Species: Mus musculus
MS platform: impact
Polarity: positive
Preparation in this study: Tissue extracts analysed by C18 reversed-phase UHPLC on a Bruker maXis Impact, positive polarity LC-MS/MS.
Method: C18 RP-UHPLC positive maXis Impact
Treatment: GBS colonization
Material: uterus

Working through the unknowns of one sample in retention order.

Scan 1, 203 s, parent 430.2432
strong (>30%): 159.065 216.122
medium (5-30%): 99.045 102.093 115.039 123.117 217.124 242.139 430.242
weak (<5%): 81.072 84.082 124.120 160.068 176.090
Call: Likely COC(=O)CCC(=O)OCCN1C(C)(C)CC(OC(=O)CCC(=O)OC)CC1(C)C (C21H35NO8, [M+H]+). Likely class: Carboxylic acids and derivatives.
Structure candidates for C21H35NO8 [M+H]+, most likely first: COC(=O)CCC(=O)OCCN1C(C)(C)CC(OC(=O)CCC(=O)OC)CC1(C)C, p=78% | something else, p=22%
Assigned peaks: 99.045 C5H7O2+ | 115.039 C5H7O3+ (*C(=O)CCC(=O)OC) | 123.117 C9H15+ | 159.065 C7H11O4+ (*CCOC(=O)CCC(=O)OC) | 216.122 C10H18NO4+ | 242.139 C12H20NO4+ | 430.242 C21H36NO8+ (precursor)

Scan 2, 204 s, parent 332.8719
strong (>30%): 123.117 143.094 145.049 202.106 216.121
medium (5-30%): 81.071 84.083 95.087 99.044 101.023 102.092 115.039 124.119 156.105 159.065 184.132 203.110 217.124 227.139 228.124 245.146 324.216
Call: Fragments with one fitting formula: 123.117 C9H15+, 115.039 C5H7O3+, 102.092 C5H12NO+, 101.023 C4H5O3+.

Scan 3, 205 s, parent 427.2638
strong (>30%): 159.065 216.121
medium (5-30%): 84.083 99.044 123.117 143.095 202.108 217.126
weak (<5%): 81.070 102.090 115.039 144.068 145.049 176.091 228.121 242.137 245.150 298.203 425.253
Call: Fragments with one fitting formula: 123.117 C9H15+, 99.044 C5H7O2+.

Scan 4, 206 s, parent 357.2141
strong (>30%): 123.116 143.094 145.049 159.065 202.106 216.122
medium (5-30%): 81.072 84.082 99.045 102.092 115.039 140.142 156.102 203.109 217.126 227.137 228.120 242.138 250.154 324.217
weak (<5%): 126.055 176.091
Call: Probably not a sample metabolite as such: magnesium adduct ion, MgC17H34N2O2Cl+.

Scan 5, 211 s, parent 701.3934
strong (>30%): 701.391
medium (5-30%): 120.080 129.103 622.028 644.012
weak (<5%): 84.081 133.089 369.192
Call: Fragments with one fitting formula: 129.103 C6H13N2O+, 84.081 C5H10N+. Commonly read as 84.081 (lysine or pipecolate immonium), though other structures fit.

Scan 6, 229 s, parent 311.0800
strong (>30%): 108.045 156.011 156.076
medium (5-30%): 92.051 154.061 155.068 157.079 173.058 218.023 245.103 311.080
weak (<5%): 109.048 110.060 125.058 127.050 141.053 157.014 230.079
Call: Likely Sulfadimethoxine, COc1cc(NS(=O)(=O)c2ccc(N)cc2)nc(OC)n1 (C12H14N4O4S, [M+H]+).
Structure candidates for C12H14N4O4S [M+H]+, most likely first: Sulfadimethoxine, COc1cc(NS(=O)(=O)c2ccc(N)cc2)nc(OC)n1, p=79% | sulphamoprine, COc1cc(OC)nc(NS(=O)(=O)c2ccc(N)cc2)n1, p=9% | Sulfadoxine, COc1ncnc(NS(=O)(=O)c2ccc(N)cc2)c1OC, p=5% | something else, p=7%
Assigned peaks: 108.045 C6H6NO+ | 154.061 C6H8N3O2+ (*Nc1cc(OC)nc(OC)n1) | 156.011 C6H6NO2S+ (*S(=O)(=O)c1ccc(N)cc1) | 156.076 C6H10N3O2+ (*Nc1cc(OC)nc(OC)n1) | 218.023 C6H8N3O4S+ (*S(=O)(=O)Nc1cc(OC)nc(OC)n1) | 245.103 C12H13N4O2+ | 311.080 C12H15N4O4S+ (precursor)

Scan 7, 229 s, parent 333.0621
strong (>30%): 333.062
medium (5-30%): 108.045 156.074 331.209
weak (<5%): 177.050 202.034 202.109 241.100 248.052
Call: The ion is C12H14N4NaO4S+. A better scan would help confirm this.

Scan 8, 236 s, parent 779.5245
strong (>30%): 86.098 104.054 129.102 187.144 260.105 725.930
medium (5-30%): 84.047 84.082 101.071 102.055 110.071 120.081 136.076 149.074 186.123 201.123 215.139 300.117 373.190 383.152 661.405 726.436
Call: Fragments with one fitting formula: 120.081 C8H10N+, 102.055 C4H8NO2+, 101.071 C4H9N2O+. Commonly read as 120.081 (phenylalanine immonium), though other structures fit.

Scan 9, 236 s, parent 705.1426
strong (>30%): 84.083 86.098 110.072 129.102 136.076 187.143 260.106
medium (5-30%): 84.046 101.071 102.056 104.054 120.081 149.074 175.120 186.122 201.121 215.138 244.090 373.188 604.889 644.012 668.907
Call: Fragments with one fitting formula: 120.081 C8H10N+, 102.056 C4H8NO2+, 101.071 C4H9N2O+.

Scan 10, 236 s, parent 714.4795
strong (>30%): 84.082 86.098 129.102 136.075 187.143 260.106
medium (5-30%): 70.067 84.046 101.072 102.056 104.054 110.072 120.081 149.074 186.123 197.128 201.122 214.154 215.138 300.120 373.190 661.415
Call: Fragments with one fitting formula: 120.081 C8H10N+, 102.056 C4H8NO2+. Commonly read as 120.081 (phenylalanine immonium), though other structures fit.

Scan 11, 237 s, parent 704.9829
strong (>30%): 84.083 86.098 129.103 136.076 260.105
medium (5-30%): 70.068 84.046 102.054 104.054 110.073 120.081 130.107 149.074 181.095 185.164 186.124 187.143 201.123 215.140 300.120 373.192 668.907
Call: Fragments with one fitting formula: 129.103 C6H13N2O+, 120.081 C8H10N+, 102.054 C4H8NO2+. Commonly read as 120.081 (phenylalanine immonium), though other structures fit.

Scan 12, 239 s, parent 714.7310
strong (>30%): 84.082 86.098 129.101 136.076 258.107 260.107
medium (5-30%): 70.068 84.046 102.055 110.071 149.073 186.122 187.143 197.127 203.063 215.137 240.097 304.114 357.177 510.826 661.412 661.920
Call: Fragments with one fitting formula: 102.055 C4H8NO2+.

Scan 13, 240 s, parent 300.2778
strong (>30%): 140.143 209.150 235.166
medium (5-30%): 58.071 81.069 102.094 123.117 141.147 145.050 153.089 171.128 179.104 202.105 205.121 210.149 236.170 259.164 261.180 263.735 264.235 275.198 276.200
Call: Unassigned.

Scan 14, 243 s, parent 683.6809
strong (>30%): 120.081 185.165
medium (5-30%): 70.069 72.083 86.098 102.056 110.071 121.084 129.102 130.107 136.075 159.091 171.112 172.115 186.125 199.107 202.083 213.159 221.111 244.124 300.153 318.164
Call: Fragments with one fitting formula: 159.091 C10H11N2+, 120.081 C8H10N+, 102.056 C4H8NO2+. Commonly read as 120.081 (phenylalanine immonium), though other structures fit.

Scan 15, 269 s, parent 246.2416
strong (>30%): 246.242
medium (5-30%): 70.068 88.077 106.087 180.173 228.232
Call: The ion is C14H32NO2+. A better scan would help confirm this.

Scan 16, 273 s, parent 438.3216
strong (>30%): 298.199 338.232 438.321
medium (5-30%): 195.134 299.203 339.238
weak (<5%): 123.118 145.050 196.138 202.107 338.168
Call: Ranked ion formulas (unconfirmed): C25H44NO5+ (68% of fragment height). Assuming C25H44NO5+: main product ions: 338.232 C19H32NO4+, 298.199 C16H28NO4+, 145.050 C6H9O4+.

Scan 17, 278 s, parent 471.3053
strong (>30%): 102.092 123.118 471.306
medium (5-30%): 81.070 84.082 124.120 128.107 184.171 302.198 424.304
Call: Likely formula C24H42N2O7 ([M+H]+, ion C24H43N2O7+).
Assigned peaks: 81.070 C6H9+ | 102.092 C5H12NO+ | 123.118 C9H15+ | 128.107 C7H14NO+ | 184.171 C11H22NO+ | 302.198 C15H28NO5+ | 471.306 C24H43N2O7+ (precursor)

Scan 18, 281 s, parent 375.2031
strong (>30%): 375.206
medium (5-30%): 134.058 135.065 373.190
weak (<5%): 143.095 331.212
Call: Tentative composition C22H28N2NaO2+. This ion alone may not settle the call.

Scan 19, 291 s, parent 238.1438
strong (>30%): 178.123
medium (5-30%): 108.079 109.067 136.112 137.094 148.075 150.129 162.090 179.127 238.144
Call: Likely formula C13H19NO3 ([M+H]+, ion C13H20NO3+).
Assigned peaks: 136.112 C9H14N+ | 148.075 C9H10NO+ | 150.129 C10H16N+ | 162.090 C10H12NO+ | 178.123 C11H16NO+ | 238.144 C13H20NO3+ (precursor)

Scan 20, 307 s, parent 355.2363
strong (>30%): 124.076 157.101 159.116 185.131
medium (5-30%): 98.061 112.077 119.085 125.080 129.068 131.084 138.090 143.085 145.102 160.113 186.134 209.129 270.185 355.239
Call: Tentative composition C22H31N2O2+.
Assigned peaks: 98.061 C5H8NO+ | 119.085 C9H11+ | 124.076 C7H10NO+ | 143.085 C11H11+ | 145.102 C11H13+ | 157.101 C12H13+ | 159.116 C12H15+ | 185.131 C14H17+ | 209.129 C11H17N2O2+ | 270.185 C18H24NO+ | 355.239 C22H31N2O2+ (precursor)

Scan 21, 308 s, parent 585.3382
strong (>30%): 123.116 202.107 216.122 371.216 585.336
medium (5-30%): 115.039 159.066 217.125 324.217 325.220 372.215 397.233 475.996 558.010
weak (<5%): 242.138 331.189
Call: Fragments with one fitting formula: 123.116 C9H15+, 115.039 C5H7O3+.

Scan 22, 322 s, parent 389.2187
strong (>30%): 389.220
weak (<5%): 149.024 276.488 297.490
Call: Tentative composition C23H30N2NaO2+. A better scan would help confirm this.
